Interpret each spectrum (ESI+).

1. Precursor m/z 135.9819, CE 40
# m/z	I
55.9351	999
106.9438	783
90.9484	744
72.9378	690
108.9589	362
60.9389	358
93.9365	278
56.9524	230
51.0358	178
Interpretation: Reads as inorganic or metal-containing ion. Confidence 0.80. The spectrum may be mixed. tR 0.7 min.

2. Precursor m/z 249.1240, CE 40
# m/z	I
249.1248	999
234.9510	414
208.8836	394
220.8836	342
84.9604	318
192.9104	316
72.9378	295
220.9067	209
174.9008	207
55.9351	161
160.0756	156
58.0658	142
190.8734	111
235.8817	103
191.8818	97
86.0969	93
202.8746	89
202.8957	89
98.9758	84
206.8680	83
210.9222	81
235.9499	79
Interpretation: Reads as inorganic or metal-containing ion. Confidence 0.80. The spectrum may be mixed. tR 0.7 min.

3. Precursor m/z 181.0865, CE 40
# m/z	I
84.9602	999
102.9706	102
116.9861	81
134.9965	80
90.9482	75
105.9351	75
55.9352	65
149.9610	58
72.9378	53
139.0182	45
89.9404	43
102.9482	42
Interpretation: Tentative composition C10H13O3+. This ion alone may not settle the call. Much of the strong signal is not assigned to this ion. The spectrum may be mixed. tR 0.5 min.

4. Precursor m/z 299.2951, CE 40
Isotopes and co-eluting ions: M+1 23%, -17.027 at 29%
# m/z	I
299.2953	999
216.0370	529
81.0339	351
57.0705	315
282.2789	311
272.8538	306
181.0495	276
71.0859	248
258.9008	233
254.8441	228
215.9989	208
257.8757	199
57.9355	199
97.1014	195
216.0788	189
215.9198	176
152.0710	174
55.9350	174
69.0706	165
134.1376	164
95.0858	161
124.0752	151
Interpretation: Composition C19H39O2+; not identified further. A better scan would help confirm this. tR 0.7 min.

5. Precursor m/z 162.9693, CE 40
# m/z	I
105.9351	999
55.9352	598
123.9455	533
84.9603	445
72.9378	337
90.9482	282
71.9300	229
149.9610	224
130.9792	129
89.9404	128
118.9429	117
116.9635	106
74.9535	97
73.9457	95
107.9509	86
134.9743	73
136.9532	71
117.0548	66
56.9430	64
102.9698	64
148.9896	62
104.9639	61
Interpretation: Reads as inorganic or metal-containing ion. Confidence 0.80. The spectrum may be mixed. tR 0.7 min.

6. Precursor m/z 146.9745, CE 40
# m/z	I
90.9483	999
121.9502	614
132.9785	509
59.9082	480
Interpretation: Reads as inorganic or metal-containing ion. Confidence 0.65. The spectrum may be mixed. tR 0.7 min.

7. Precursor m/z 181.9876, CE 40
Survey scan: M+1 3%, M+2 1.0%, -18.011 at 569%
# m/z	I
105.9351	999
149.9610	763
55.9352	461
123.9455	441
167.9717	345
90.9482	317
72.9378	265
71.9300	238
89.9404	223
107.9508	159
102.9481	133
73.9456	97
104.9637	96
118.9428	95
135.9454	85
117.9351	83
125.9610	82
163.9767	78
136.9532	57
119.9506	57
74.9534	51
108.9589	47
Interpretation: Reads as inorganic or metal-containing ion. Confidence 0.80. tR 0.6 min.

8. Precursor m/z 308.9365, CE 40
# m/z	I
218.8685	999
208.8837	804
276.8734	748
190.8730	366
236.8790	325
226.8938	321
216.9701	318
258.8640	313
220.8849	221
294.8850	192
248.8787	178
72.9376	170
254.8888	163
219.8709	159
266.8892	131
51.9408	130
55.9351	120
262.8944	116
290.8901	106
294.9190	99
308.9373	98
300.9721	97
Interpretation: Reads as inorganic or metal-containing ion. Confidence 0.80. The spectrum may be mixed. tR 0.7 min.

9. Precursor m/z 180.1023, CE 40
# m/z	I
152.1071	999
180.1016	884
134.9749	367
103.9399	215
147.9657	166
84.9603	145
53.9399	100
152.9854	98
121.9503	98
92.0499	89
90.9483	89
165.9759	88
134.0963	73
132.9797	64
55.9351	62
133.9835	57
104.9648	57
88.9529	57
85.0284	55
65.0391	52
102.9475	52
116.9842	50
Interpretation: [M+H]+ of C10H13NO2; probably fusaric acid, CCCCc1ccc(C(=O)O)nc1 or a near isomer. Confidence 0.90. The spectrum may be mixed. tR 0.7 min.
Possible structures for C10H13NO2 [M+H]+ (probability): 35% fusaric acid, CCCCc1ccc(C(=O)O)nc1; 65% other
Fragment ions: m/z 180.1016 C10H14NO2+ (precursor); m/z 152.1071 C9H14NO+ (loss of CO); m/z 134.0963 C9H12N+ (loss of CH2O2); m/z 92.0499 C6H6N+ (loss of C4H8O2); m/z 85.0284 C4H5O2+ (loss of C6H9N); m/z 65.0391 C5H5+ (loss of C5H9NO2)

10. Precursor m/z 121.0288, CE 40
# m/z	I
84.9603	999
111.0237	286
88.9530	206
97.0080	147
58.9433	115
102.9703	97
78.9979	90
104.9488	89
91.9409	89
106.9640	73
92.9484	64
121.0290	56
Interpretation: Tentative composition C7H5O2+. This ion alone may not settle the call. Much of the strong signal is not assigned to this ion. The spectrum may be mixed. tR 0.6 min.

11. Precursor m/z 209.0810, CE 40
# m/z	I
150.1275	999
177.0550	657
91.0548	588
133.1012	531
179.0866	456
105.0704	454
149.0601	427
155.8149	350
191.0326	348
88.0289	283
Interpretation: Composition C11H13O4+; not identified further. Confidence 0.92. The spectrum may be mixed. tR 0.5 min.
Possible structures for C11H12O4 [M+H]+ (probability): 6% Sinapaldehyde, COc1cc(C=CC=O)cc(OC)c1O; 5% Methyl ferulate, COC(=O)C=Cc1ccc(O)c(OC)c1; 89% other
Fragment ions: m/z 177.0550 C10H9O3+ (loss of CH4O); m/z 149.0601 C9H9O2+ (loss of C2H4O2); m/z 105.0704 C8H9+ (loss of C3H4O4); m/z 91.0548 C7H7+ (loss of C4H6O4)

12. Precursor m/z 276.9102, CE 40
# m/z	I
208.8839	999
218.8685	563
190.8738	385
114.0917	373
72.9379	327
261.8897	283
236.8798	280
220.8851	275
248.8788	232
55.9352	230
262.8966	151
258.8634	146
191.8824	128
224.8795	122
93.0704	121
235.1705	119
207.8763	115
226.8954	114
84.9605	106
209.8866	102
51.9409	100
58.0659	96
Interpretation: Reads as inorganic or metal-containing ion. Confidence 0.80. The spectrum may be mixed. tR 0.7 min.

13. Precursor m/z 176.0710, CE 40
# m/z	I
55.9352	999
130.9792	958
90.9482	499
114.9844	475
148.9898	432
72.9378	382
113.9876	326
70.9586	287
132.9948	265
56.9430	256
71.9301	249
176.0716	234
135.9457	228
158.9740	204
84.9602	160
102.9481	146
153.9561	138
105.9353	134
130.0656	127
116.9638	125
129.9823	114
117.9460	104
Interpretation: Tentative composition C10H10NO2+. The call may need more than this one scan. Much of the strong signal is not assigned to this ion. The spectrum may be mixed. tR 0.7 min.

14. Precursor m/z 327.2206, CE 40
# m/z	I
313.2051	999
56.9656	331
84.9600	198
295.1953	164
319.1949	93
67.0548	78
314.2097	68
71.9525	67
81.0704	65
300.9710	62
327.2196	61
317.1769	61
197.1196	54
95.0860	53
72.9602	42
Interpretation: Precursor loses CH4O to 295.1953. Small ions: 95.0860 C7H11+, 81.0704 C6H9+, 67.0548 C5H7+. tR 0.5 min.

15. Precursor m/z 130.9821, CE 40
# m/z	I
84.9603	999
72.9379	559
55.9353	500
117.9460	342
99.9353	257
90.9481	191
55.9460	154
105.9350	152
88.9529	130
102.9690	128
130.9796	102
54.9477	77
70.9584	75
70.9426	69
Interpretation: Reads as inorganic or metal-containing ion. Confidence 0.80. The spectrum may be mixed. tR 0.6 min.

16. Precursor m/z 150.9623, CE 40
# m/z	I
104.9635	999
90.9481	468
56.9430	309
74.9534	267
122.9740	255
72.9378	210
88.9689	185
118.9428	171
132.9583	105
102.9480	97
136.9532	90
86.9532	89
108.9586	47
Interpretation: Reads as inorganic or metal-containing ion. Confidence 0.80. The spectrum may be mixed. tR 0.7 min.

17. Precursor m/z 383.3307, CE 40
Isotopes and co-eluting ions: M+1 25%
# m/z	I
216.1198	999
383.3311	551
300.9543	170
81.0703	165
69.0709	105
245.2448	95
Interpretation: Tentative composition C27H43O+. A better scan would help confirm this. Much of the strong signal is not assigned to this ion. tR 0.5 min.

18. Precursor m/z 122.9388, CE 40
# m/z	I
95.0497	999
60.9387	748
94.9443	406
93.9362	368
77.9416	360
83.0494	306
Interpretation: Reads as inorganic or metal-containing ion. Confidence 0.80. The spectrum may be mixed. tR 0.7 min.

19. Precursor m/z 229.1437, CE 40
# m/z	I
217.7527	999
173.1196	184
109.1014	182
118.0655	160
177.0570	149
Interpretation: Tentative composition C12H21O4+. A better scan would help confirm this. Much of the strong signal is not assigned to this ion. The spectrum may be mixed. tR 0.4 min.

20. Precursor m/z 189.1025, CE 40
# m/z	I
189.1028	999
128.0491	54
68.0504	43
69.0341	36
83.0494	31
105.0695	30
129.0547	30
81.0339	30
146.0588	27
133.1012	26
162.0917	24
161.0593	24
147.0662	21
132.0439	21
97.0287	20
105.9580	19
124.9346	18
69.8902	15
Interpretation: Tentative composition C11H13N2O+. Possibly formed in the source. Confidence 0.83. The spectrum may be mixed. tR 0.3 min.
Fragment ions: m/z 189.1028 C11H13N2O+ (precursor); m/z 162.0917 C10H12NO+ (loss of HCN); m/z 133.1012 C10H13+ (loss of CN2O); m/z 132.0439 C8H6NO+ (loss of C3H7N); m/z 128.0491 C9H6N+ (loss of C2H7NO); m/z 105.0695 C8H9+ (loss of C3H4N2O); m/z 83.0494 C5H7O+ (loss of C6H6N2); m/z 81.0339 C5H5O+ (loss of C6H8N2); m/z 69.0341 C4H5O+ (loss of C7H8N2); m/z 68.0504 C4H6N+ (loss of C7H7NO)

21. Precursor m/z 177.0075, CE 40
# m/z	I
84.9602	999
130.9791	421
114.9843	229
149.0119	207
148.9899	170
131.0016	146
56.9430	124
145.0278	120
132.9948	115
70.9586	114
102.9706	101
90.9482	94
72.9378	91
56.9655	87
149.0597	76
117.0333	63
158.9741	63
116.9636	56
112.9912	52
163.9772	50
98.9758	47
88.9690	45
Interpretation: Reads as inorganic or metal-containing ion. Confidence 0.80. The spectrum may be mixed. tR 0.6 min.

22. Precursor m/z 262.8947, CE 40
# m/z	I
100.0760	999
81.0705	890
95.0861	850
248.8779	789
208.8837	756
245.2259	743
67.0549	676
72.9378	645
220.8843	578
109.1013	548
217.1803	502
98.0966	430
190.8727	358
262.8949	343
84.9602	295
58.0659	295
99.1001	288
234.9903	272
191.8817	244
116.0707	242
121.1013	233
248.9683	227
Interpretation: Precursor loses C2H2O to 220.8843. Small ions: 58.0659 C3H8N+. The spectrum may be mixed. tR 0.7 min.

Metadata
Organism or sample type: Triticum aestivum
MS platform: Thermo Q Exactive HF-X Orbitrap
Material: grain
Extract: 80% methanol
Method: positive polarity, C18
Strain: Zhoumai 22
Run details: cultivar: ZM22; chromatography: Reversed phase; Thermo Hypersil GOLD C18 (100 x 2.1mm, 1.9um)
Study: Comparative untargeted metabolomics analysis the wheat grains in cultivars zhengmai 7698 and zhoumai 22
